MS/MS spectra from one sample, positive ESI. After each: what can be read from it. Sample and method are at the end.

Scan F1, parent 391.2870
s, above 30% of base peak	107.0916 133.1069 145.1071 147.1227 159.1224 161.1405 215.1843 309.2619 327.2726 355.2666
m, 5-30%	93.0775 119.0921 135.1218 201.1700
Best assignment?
Composition C24H39O4+; not identified further. This scan alone may not settle the call. Some main peaks are unassigned, so the spectrum may be mixed. Elutes at 5.6 min.

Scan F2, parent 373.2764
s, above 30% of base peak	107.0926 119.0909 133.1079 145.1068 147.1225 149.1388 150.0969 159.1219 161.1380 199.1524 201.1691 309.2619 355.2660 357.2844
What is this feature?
Composition C24H37O3+; not identified further. Some main peaks are unassigned, so the spectrum may be mixed. Elutes at 5.8 min.

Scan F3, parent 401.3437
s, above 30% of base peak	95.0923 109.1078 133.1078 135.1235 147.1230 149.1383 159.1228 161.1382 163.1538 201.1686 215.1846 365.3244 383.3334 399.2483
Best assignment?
Composition C27H45O2+; not identified further. Some main peaks are unassigned, so the spectrum may be mixed. Elutes at 5.9 min.

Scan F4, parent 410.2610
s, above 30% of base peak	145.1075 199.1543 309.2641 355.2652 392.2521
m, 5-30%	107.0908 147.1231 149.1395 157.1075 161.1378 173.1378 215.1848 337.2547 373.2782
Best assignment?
Neutral losses: H2O to 392.2521. By mass alone: 149.1395 C5H17N4O+. No confident formula. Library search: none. Elutes at 5.9 min.

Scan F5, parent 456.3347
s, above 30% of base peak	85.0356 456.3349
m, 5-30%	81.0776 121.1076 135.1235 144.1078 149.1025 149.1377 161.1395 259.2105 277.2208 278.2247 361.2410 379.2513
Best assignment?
Ion formula probably C25H46NO6+. Elutes at 5.6 min.

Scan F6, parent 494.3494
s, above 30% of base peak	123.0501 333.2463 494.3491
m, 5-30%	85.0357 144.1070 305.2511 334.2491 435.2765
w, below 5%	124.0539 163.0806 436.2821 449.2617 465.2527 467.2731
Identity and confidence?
Ion formula probably C28H48NO6+. This scan alone may not settle the call. Elutes at 5.7 min.

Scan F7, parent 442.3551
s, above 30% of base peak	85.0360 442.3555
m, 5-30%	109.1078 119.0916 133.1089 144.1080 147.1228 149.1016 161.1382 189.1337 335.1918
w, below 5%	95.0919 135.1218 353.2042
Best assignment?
Ion formula probably C25H48NO5+. This scan alone may not settle the call. Elutes at 5.7 min.

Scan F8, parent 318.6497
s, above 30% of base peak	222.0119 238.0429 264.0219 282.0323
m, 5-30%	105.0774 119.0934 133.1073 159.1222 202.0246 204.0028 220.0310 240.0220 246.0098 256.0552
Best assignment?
No confident formula. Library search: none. Elutes at 5.9 min.

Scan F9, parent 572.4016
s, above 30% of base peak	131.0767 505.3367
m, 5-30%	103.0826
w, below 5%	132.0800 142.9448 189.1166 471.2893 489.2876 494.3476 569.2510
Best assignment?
Likely formula C27H54O11 ([M+NH4]+, ion C27H58NO11+). This scan alone may not settle the call. Elutes at 5.5 min.
Peaks:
  505.3367 C26H49O9+ loss of CH9NO2
Possible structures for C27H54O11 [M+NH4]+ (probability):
  19% CC(O)COC(C)COC(C)COC(C)COC(C)COC(C)COC(C)COC(C)COC(C)C(=O)O (in silico)
  6% CC(O)COC(C)COC(C)COC(C)C(=O)OC(C)COC(C)COC(C)COC(C)COC(C)CO
  3% CC(O)COC(C)COC(C)COC(C)COC(C)COC(C)COC(C)COC(C)COCCC(=O)O
  72% none of these

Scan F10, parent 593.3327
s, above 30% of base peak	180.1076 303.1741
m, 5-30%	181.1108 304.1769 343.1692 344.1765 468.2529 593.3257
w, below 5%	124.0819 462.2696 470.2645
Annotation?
Composition C33H45N4O6+; not identified further. Elutes at 5.5 min.

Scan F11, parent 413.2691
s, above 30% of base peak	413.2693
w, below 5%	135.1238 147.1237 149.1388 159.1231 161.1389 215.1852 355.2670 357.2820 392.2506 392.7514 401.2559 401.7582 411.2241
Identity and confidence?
Ion formula probably C24H38NaO4+. This scan alone may not settle the call. Elutes at 5.8 min.

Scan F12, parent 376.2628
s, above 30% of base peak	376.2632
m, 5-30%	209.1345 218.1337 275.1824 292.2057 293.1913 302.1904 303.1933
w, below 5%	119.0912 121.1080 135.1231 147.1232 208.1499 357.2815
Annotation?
Composition C21H34N3O3+; not identified further. This scan alone may not settle the call. Elutes at 5.7 min.

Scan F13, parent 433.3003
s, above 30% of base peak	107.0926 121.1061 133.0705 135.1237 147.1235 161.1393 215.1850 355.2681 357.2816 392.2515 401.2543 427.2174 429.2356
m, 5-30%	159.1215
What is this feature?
By mass alone: 161.1393 C6H17N4O+, 147.1235 C5H15N4O+. No confident formula. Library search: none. Elutes at 5.9 min.

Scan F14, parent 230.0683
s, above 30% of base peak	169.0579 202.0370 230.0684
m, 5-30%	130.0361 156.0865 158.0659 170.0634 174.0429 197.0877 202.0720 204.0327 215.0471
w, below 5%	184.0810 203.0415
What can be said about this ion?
Neutral losses: C2H4 to 202.0370. Tentative formulas, best first: C10H16NOS2+, score 0.74. The first would be C10H15NOS2 as [M+H]+. Under C10H16NOS2+: fragment formulas: 202.0720 C9H16NS2+, 202.0370 C8H12NOS2+, 184.0810 C9H14NOS+, 174.0429 C7H12NS2+, 158.0659 C7H12NOS+, 156.0865 C8H14NS+. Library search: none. Elutes at 5.6 min.

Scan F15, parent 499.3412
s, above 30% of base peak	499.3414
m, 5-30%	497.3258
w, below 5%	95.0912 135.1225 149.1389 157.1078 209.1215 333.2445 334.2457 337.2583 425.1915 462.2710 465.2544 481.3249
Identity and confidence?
Ion formula probably C29H48NaO5+. Elutes at 5.6 min.

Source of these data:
Sample origin: Mus musculus
MS platform: impact
Latitude and longitude as deposited: 32.84 N, 117.26 W
Extract: 50% methanol
Method: LC-MS C18 positive ESI, maXis Impact
Material: feces
Time: day 49 post-infection
Treatment: Trypanosoma cruzi infection (CL+Luc)
Infection phase: post
Health: Chagas disease (infected)
